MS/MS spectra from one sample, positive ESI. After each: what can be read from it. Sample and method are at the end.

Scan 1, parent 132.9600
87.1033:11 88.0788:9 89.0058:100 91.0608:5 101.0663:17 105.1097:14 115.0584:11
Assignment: Likely inorganic or metal-containing ion. A better scan would help confirm this. Estimated probability 0.78. Retention 1.4 min.

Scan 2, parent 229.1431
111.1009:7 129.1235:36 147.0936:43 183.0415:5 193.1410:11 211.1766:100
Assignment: Ion formula probably C12H21O4+. A better scan would help confirm this. Much of the strong signal is not assigned to this ion. Retention 1.5 min.

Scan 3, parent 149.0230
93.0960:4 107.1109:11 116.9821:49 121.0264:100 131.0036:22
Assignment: Ion formula probably C8H5O3+. A better scan would help confirm this. Retention 1.5 min.

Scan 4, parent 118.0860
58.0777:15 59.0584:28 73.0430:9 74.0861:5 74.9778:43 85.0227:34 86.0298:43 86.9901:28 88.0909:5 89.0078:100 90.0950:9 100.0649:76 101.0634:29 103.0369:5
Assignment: Ion formula probably C5H12NO2+. Much of the strong signal is not assigned to this ion. Retention 1.5 min.

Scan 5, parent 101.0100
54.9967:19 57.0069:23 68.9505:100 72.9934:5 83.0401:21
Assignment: Likely inorganic or metal-containing ion. A better scan would help confirm this. Estimated probability 0.78. Retention 1.5 min.

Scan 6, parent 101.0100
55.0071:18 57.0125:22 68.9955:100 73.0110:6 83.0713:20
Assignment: Likely inorganic or metal-containing ion. A better scan would help confirm this. Estimated probability 0.78. Retention 1.5 min.

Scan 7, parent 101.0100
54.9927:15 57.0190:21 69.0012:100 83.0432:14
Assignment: Likely inorganic or metal-containing ion. A better scan would help confirm this. Estimated probability 0.78. Retention 1.5 min.

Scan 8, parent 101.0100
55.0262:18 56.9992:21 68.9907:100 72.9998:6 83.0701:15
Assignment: Likely inorganic or metal-containing ion. A better scan would help confirm this. Estimated probability 0.78. Retention 1.6 min.

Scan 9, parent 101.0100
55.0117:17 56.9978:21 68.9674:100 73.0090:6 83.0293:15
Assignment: Likely inorganic or metal-containing ion. A better scan would help confirm this. Estimated probability 0.78. Retention 1.6 min.

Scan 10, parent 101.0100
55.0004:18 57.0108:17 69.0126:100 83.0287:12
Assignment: Likely inorganic or metal-containing ion. A better scan would help confirm this. Estimated probability 0.78. Retention 1.6 min.

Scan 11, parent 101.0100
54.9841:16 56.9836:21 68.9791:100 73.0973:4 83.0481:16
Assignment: Likely inorganic or metal-containing ion. A better scan would help confirm this. Estimated probability 0.78. Retention 1.6 min.

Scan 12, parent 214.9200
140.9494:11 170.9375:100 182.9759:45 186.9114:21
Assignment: Likely inorganic or metal-containing ion. A better scan would help confirm this. Estimated probability 0.78. Retention 1.6 min.

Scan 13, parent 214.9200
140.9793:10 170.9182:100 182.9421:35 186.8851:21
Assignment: Likely inorganic or metal-containing ion. A better scan would help confirm this. Estimated probability 0.78. Retention 1.6 min.

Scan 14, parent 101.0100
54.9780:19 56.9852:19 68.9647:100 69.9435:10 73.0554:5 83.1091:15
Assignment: Likely inorganic or metal-containing ion. A better scan would help confirm this. Estimated probability 0.78. Retention 1.7 min.

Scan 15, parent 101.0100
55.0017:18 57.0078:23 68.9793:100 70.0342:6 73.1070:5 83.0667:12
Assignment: Likely inorganic or metal-containing ion. A better scan would help confirm this. Estimated probability 0.78. Retention 1.7 min.

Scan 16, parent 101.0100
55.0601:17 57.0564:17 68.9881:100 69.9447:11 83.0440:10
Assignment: Likely inorganic or metal-containing ion. A better scan would help confirm this. Estimated probability 0.78. Retention 1.7 min.

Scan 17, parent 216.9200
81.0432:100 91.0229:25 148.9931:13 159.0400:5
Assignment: Likely inorganic or metal-containing ion. A better scan would help confirm this. Estimated probability 0.78. Retention 1.8 min.

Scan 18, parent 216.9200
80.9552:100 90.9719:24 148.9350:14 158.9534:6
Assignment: Likely inorganic or metal-containing ion. Estimated probability 0.80. Retention 1.8 min.

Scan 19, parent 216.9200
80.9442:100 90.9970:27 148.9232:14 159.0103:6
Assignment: Likely inorganic or metal-containing ion. Estimated probability 0.65. Retention 1.8 min.

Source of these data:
Species: Homo sapiens
MS platform: LTQ Orbitrap Velos (Thermo Scientific)
Sample metadata: material: maternal plasma
Data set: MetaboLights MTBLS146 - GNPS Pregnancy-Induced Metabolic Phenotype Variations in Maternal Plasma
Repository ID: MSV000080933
